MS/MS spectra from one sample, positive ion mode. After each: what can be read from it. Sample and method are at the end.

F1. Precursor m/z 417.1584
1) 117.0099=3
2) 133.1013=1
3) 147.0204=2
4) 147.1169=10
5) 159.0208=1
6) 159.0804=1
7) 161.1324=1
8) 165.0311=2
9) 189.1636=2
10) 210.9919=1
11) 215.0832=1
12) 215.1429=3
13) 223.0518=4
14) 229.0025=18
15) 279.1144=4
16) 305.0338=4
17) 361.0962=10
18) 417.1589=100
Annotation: [M+H]+ of C19H30O6P2; a weak lead is CC(C)(C)c1ccc(OP2OCC3(COP(O)OC3)CO2)c(C(C)(C)C)c1 or something close to it. RT = 6.5 min.
Possible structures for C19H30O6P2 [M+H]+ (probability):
- 0.35 CC(C)(C)c1ccc(OP2OCC3(COP(O)OC3)CO2)c(C(C)(C)C)c1
- 0.65 none of these

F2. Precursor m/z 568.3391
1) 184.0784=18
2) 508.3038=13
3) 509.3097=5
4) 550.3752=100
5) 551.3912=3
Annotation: Composition C30H51NO7P+; not identified further. This scan alone may not settle the call. Some main peaks are unassigned, so the spectrum may be mixed. RT = 6.7 min

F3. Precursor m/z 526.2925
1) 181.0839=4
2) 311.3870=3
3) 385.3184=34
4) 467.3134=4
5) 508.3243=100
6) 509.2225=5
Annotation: Composition C27H45NO7P+; not identified further. This scan alone may not settle the call. RT = 6.7 min

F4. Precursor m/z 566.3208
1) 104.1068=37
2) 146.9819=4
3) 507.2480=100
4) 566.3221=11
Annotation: Probably LPC 20:4, C28H50NO7P, as [M+Na]+. RT = 6.7 min

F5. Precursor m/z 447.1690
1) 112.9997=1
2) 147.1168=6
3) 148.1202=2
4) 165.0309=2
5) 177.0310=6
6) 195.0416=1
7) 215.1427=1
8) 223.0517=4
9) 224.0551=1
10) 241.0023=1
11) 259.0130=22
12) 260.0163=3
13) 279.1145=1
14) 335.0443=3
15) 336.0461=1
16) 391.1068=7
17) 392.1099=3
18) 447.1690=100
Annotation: Losses from the precursor: C4H8 to 391.1068. Small ions: 147.1168 C11H15+. RT = 6.8 min

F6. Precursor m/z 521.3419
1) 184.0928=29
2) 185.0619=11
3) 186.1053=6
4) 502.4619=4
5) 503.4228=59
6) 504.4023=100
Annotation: Composition C26H51NO7P+; not identified further. The selected precursor is its M+1 isotope peak. RT = 6.9 min

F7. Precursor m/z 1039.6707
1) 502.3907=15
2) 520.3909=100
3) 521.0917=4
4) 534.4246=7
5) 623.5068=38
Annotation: Ion formula probably C52H101N2O14P2+. This scan alone may not settle the call. Some main peaks are unassigned, so the spectrum may be mixed. RT = 6.9 min

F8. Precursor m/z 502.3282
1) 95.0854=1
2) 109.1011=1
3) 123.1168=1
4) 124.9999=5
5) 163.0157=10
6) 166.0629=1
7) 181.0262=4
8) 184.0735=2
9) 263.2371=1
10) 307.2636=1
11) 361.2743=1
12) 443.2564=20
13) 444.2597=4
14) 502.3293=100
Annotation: Probably LPC O-18:4, C26H48NO6P, as [M+H]+. RT = 6.9 min

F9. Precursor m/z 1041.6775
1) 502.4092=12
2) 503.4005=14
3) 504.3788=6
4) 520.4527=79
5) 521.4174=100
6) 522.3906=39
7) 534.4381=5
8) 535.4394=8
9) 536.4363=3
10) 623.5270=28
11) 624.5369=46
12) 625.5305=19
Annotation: Ion formula probably C52H101N2O14P2+. The selected precursor is its M+2 isotope peak. RT = 6.9 min

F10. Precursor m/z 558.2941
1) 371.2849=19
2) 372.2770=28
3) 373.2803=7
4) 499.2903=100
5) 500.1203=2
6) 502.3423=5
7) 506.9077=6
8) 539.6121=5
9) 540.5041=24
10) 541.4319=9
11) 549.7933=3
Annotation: Composition C26H50KNO7P+; not identified further. This ion alone may not settle the call. RT = 7.0 min

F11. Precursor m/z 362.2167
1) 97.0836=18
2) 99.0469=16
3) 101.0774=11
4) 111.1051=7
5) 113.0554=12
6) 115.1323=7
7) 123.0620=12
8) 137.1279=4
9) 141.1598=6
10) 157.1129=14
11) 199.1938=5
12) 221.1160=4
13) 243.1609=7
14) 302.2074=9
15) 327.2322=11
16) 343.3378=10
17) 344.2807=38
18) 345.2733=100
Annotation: Composition C17H32NO7+; not identified further. This scan alone may not settle the call. RT = 7.0 min

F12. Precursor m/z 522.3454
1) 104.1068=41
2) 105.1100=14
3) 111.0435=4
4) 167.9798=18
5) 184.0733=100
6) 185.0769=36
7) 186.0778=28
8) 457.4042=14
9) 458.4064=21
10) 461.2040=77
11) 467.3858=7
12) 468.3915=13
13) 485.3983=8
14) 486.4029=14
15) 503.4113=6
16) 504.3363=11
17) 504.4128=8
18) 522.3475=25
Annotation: Ion formula probably C26H51NO7P+. The selected precursor is its M+2 isotope peak. RT = 7.1 min

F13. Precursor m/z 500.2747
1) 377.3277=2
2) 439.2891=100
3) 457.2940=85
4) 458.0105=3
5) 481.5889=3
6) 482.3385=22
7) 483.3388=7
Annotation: Composition C23H44NNaO7P+; not identified further. This scan alone may not settle the call. RT = 7.1 min

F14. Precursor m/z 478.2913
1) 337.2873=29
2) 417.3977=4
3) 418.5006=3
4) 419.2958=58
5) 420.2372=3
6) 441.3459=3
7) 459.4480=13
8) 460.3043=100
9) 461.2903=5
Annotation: Composition C23H45NO7P+; not identified further. This scan alone may not settle the call. RT = 7.2 min

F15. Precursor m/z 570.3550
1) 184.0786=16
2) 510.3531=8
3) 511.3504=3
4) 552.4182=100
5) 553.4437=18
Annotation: Composition C30H53NO7P+; not identified further. This scan alone may not settle the call. Some main peaks are unassigned, so the spectrum may be mixed. RT = 7.3 min

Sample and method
Acquired on: LTQ Velos ETD
Run type: pooled QC
Method: LC-MS/MS lipidomics positive mode
Project: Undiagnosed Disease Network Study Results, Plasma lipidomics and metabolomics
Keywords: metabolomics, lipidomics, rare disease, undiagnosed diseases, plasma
